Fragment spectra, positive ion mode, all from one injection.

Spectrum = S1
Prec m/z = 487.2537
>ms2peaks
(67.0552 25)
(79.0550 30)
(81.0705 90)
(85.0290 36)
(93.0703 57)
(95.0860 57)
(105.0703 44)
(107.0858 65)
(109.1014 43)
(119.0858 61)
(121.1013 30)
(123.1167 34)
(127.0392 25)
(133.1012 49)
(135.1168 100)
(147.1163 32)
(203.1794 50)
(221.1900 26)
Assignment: Fragments with one fitting formula: 135.1168 C10H15+, 133.1012 C10H13+, 127.0392 C6H7O3+, 123.1167 C9H15+, 121.1013 C9H13+, 119.0858 C9H11+, 109.1014 C8H13+, 107.0858 C8H11+, 105.0703 C8H9+, 95.0860 C7H11+, 93.0703 C7H9+, 85.0290 C4H5O2+, 81.0705 C6H9+. Energy setting: 27.5.

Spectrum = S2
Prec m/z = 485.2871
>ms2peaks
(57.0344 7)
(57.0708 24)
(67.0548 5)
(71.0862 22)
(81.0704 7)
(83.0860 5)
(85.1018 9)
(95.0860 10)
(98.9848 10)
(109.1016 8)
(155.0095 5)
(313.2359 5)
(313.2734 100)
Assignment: Tentatively the lipid LPG 16:0 (C22H45O9P, [M+H]+). Estimated probability 0.67. Energy setting: 27.5.
Peak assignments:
- m/z 313.2734 C19H37O3+ loss of C3H9O6P
- m/z 109.1016 C8H13+
- m/z 98.9848 H4O4P+
- m/z 95.0860 C7H11+
- m/z 85.1018 C6H13+
- m/z 83.0860 C6H11+
- m/z 81.0704 C6H9+
- m/z 71.0862 C5H11+
- m/z 67.0548 C5H7+
- m/z 57.0708 C4H9+
- m/z 57.0344 C3H5O+

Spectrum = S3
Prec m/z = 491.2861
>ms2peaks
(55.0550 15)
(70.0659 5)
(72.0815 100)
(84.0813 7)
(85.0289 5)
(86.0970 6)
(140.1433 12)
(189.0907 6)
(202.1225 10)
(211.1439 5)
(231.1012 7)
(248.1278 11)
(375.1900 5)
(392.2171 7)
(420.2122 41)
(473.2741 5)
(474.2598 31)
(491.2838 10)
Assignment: Tentative composition C25H39N4O6+. Estimated probability 0.53. Energy setting: 27.5.
Peak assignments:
- m/z 491.2838 precursor
- m/z 474.2598 C25H36N3O6+ loss of NH3
- m/z 420.2122 C21H30N3O6+ loss of C4H9N
- m/z 248.1278 C14H18NO3+
- m/z 231.1012 C14H15O3+
- m/z 211.1439 C11H19N2O2+
- m/z 202.1225 C13H16NO+
- m/z 189.0907 C12H13O2+
- m/z 140.1433 C9H18N+
- m/z 86.0970 C5H12N+
- m/z 85.0289 C4H5O2+
- m/z 84.0813 C5H10N+
- m/z 72.0815 C4H10N+
- m/z 70.0659 C4H8N+
- m/z 55.0550 C4H7+

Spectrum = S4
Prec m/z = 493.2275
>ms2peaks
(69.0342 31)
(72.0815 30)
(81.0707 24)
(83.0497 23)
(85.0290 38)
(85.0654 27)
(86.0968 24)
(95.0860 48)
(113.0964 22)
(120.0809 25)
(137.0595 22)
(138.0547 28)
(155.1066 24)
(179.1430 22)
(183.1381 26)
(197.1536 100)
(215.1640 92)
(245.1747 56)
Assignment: Fragments with one fitting formula: 155.1066 C9H15O2+, 138.0547 C7H8NO2+, 120.0809 C8H10N+, 113.0964 C7H13O+, 95.0860 C7H11+, 86.0968 C5H12N+, 85.0654 C5H9O+, 85.0290 C4H5O2+, 83.0497 C5H7O+. Energy setting: 27.5.

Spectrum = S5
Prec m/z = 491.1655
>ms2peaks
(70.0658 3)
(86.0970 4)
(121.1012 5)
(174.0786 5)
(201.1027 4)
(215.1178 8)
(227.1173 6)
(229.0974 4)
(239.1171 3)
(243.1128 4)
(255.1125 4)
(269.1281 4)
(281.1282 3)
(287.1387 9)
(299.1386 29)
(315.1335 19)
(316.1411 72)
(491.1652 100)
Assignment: Reads as metal adduct ion. Estimated probability 0.52. Energy setting: 27.5.

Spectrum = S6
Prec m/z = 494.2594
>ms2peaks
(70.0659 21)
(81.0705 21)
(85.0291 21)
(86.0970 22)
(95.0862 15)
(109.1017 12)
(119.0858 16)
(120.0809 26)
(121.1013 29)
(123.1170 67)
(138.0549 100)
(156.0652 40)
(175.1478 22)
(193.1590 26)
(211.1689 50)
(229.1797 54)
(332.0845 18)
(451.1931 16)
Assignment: Tentative composition C22H40NO11+. Estimated probability 0.61. Energy setting: 27.5.
Peak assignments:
- m/z 229.1797 C13H25O3+
- m/z 211.1689 C13H23O2+
- m/z 193.1590 C13H21O+
- m/z 175.1478 C13H19+
- m/z 156.0652 C7H10NO3+
- m/z 123.1170 C9H15+
- m/z 121.1013 C9H13+
- m/z 119.0858 C9H11+
- m/z 109.1017 C8H13+
- m/z 95.0862 C7H11+
- m/z 85.0291 C4H5O2+
- m/z 81.0705 C6H9+

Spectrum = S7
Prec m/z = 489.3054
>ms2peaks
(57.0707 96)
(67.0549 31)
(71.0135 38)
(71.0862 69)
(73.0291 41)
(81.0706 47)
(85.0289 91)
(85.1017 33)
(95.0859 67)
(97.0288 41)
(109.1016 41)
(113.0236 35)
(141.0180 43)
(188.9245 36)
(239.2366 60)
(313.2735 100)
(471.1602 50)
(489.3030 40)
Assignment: Tentative composition C25H45O9+. Estimated probability 0.81. Energy setting: 27.5.
Peak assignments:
- m/z 489.3030 precursor
- m/z 313.2735 C19H37O3+ loss of C6H8O6
- m/z 239.2366 C16H31O+
- m/z 141.0180 C6H5O4+
- m/z 113.0236 C5H5O3+
- m/z 109.1016 C8H13+
- m/z 97.0288 C5H5O2+
- m/z 95.0859 C7H11+
- m/z 85.1017 C6H13+
- m/z 85.0289 C4H5O2+
- m/z 81.0706 C6H9+
- m/z 73.0291 C3H5O2+
- m/z 71.0862 C5H11+
- m/z 71.0135 C3H3O2+
- m/z 67.0549 C5H7+
- m/z 57.0707 C4H9+

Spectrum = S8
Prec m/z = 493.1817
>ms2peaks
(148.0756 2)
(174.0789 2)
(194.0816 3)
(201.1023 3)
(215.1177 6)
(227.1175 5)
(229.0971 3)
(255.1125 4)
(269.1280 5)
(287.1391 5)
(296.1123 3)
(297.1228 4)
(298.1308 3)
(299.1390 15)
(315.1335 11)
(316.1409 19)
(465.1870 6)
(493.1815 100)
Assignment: Likely calcium adduct ion: CaC17H33N4O10+. Estimated probability 0.51. Energy setting: 27.5.

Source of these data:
Study organism: Opuntia dillenii
MS platform: Q Exactive
Dataset: Reference metabolome of Opuntia dillenii, several tissues, redundant spectra removed
